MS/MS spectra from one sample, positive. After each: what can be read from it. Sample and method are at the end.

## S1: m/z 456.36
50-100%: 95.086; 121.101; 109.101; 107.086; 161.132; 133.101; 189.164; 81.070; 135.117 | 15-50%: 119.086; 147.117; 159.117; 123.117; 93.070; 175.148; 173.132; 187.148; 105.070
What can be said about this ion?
Small ions: 173.132 C13H17+, 161.132 C12H17+, 159.117 C12H15+, 147.117 C11H15+, 119.086 C9H11+, 109.101 C8H13+, 107.086 C8H11+, 105.070 C8H9+, 95.086 C7H11+, 93.070 C7H9+, 81.070 C6H9+. No formula scored well. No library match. RT 374 s.

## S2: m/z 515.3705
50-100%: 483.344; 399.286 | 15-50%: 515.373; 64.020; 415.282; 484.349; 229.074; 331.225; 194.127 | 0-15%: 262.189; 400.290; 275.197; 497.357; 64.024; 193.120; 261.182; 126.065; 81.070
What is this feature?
Small ions: 81.070 C6H9+. No formula scored well. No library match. RT 375 s.

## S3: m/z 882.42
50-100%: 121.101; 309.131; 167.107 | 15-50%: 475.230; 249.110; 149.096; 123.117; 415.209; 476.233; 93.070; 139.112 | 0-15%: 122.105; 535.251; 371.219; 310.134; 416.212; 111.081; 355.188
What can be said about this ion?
C42H66NaO18+; most likely C42H66O18 as [M+Na]+. No structure assigned. What was isolated is the M+1 isotope of that ion. RT 363 s.

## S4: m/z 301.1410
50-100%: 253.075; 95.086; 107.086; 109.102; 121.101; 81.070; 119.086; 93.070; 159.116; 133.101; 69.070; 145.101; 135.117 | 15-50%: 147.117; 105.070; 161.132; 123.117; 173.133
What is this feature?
Small ions: 173.133 C13H17+, 147.117 C11H15+, 145.101 C11H13+, 119.086 C9H11+, 109.102 C8H13+, 107.086 C8H11+, 105.070 C8H9+, 95.086 C7H11+, 93.070 C7H9+, 81.070 C6H9+, 69.070 C5H9+. No formula scored well. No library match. RT 366 s.

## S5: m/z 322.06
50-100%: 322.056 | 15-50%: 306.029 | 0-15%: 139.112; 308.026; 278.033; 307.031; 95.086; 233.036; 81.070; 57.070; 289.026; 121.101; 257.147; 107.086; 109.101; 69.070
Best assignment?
Small ions: 139.112 C9H15O+, 109.101 C8H13+, 107.086 C8H11+, 95.086 C7H11+, 81.070 C6H9+, 69.070 C5H9+, 57.070 C4H9+. No formula scored well. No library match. RT 372 s.

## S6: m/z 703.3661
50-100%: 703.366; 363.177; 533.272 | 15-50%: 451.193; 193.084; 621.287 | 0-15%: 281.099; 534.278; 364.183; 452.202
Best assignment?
No formula scored well. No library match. RT 362 s.

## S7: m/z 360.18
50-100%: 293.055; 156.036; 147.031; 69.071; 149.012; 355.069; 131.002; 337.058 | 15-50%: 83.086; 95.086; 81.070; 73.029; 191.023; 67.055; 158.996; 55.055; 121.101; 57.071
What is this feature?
Small ions: 95.086 C7H11+, 83.086 C6H11+, 81.070 C6H9+, 73.029 C3H5O2+. No formula scored well. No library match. RT 369 s.

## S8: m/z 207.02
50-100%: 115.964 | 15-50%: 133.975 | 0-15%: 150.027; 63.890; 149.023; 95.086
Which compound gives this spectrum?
Reads as inorganic or metal-containing ion. A better scan would help confirm this. RT 365 s.

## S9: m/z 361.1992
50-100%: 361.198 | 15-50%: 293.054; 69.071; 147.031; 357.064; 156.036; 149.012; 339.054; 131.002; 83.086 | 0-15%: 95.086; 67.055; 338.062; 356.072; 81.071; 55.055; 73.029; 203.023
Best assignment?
Small ions: 95.086 C7H11+, 83.086 C6H11+, 81.071 C6H9+, 73.029 C3H5O2+, 69.071 C5H9+, 67.055 C5H7+. No formula scored well. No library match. RT 368 s.

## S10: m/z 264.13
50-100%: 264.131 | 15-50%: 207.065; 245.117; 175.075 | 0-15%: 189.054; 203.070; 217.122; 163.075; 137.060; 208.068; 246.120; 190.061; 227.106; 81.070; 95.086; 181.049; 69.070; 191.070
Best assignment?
No formula scored well. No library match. RT 366 s.

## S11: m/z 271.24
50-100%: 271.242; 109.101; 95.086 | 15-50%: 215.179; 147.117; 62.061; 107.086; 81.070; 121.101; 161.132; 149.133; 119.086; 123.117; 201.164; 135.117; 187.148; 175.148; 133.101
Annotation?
Small ions: 161.132 C12H17+, 149.133 C11H17+, 147.117 C11H15+, 109.101 C8H13+, 107.086 C8H11+, 95.086 C7H11+, 81.070 C6H9+, 62.061 C2H8NO+. No formula scored well. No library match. RT 362 s.

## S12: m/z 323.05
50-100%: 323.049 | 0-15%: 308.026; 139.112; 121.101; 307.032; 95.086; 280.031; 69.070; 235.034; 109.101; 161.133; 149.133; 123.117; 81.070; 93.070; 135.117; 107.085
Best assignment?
Small ions: 109.101 C8H13+, 107.085 C8H11+, 95.086 C7H11+, 93.070 C7H9+, 81.070 C6H9+, 69.070 C5H9+. No formula scored well. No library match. RT 371 s.

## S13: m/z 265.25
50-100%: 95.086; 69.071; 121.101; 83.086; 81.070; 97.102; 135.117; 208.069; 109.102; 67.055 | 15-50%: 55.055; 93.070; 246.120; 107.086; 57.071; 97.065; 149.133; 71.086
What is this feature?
Small ions: 71.086 C5H11+. No formula scored well. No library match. RT 367 s.

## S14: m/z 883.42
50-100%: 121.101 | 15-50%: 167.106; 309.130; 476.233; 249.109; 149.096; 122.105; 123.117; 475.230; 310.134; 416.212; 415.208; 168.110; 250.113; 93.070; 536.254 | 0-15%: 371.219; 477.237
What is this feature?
C42H66NaO18+; most likely C42H66O18 as [M+Na]+. No structure assigned. What was isolated is the M+2 isotope of that ion. RT 364 s.

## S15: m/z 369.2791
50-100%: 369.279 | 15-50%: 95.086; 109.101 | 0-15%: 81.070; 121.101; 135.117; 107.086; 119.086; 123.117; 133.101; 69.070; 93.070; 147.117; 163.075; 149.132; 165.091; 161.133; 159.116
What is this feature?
Small ions: 161.133 C12H17+, 149.132 C11H17+, 147.117 C11H15+, 119.086 C9H11+, 109.101 C8H13+, 107.086 C8H11+, 95.086 C7H11+, 93.070 C7H9+, 81.070 C6H9+, 69.070 C5H9+. No formula scored well. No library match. RT 364 s.

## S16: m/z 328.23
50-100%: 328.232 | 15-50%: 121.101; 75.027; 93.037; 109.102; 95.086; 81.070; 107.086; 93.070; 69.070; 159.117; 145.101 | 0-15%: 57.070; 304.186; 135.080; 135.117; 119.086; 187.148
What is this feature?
Small ions: 119.086 C9H11+, 109.102 C8H13+, 107.086 C8H11+, 95.086 C7H11+, 93.070 C7H9+, 81.070 C6H9+, 69.070 C5H9+, 57.070 C4H9+. No formula scored well. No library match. RT 373 s.

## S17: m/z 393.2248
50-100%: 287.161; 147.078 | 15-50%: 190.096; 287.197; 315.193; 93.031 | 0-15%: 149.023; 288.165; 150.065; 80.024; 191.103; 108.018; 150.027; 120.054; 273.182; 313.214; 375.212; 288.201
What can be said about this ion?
No formula scored well. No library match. RT 366 s.

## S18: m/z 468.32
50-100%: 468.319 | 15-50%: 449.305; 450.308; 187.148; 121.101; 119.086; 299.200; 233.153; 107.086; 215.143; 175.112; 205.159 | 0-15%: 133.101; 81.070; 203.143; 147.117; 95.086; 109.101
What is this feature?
Composition C30H43O4+; not identified further. What was isolated is the M+1 isotope of that ion. RT 375 s.

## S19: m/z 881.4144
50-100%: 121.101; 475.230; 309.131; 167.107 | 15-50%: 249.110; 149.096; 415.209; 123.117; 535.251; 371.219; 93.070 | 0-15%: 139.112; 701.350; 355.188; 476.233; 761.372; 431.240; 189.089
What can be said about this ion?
Small ions: 149.096 C10H13O+, 139.112 C9H15O+, 93.070 C7H9+. No formula scored well. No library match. RT 363 s.

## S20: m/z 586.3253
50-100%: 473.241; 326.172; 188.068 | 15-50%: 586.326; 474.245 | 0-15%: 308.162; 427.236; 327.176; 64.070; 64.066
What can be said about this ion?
No formula scored well. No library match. RT 365 s.

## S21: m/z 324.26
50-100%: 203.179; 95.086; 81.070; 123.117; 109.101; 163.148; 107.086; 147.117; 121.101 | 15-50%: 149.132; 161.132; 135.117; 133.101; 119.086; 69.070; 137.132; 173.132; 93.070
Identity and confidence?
Small ions: 119.086 C9H11+, 109.101 C8H13+, 107.086 C8H11+, 95.086 C7H11+, 93.070 C7H9+, 81.070 C6H9+, 69.070 C5H9+. No formula scored well. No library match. RT 361 s.

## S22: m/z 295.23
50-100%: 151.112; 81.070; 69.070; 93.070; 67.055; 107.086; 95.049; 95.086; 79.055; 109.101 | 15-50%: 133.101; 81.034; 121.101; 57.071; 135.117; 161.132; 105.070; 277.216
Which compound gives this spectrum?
Small ions: 95.086 C7H11+, 95.049 C6H7O+, 93.070 C7H9+, 81.070 C6H9+, 81.034 C5H5O+, 79.055 C6H7+, 69.070 C5H9+, 67.055 C5H7+. No formula scored well. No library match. RT 372 s.

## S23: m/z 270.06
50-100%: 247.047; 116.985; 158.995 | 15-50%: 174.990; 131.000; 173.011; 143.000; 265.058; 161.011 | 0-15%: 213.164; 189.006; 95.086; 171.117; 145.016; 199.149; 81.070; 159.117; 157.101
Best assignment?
Small ions: 81.070 C6H9+. No formula scored well. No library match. RT 372 s.

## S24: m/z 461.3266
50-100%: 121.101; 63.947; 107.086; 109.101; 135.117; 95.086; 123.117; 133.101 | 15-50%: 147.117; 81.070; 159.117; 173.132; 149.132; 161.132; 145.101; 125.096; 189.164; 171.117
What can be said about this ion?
Small ions: 171.117 C13H15+, 159.117 C12H15+, 149.132 C11H17+, 145.101 C11H13+, 125.096 C8H13O+, 109.101 C8H13+, 107.086 C8H11+, 95.086 C7H11+, 81.070 C6H9+. No formula scored well. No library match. RT 370 s.

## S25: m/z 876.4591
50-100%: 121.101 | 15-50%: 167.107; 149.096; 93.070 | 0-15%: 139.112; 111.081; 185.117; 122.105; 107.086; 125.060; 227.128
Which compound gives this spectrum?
Small ions: 149.096 C10H13O+, 139.112 C9H15O+, 111.081 C7H11O+, 93.070 C7H9+. No formula scored well. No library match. RT 363 s.

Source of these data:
Sample origin: Euphorbiaceae
Mass spectrometer: Q-Exactive Plus
Preparation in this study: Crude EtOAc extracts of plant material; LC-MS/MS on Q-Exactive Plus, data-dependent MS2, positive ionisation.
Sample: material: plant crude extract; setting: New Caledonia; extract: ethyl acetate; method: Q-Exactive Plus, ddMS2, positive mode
Project: New Caledonian Euphorbiaceae part2
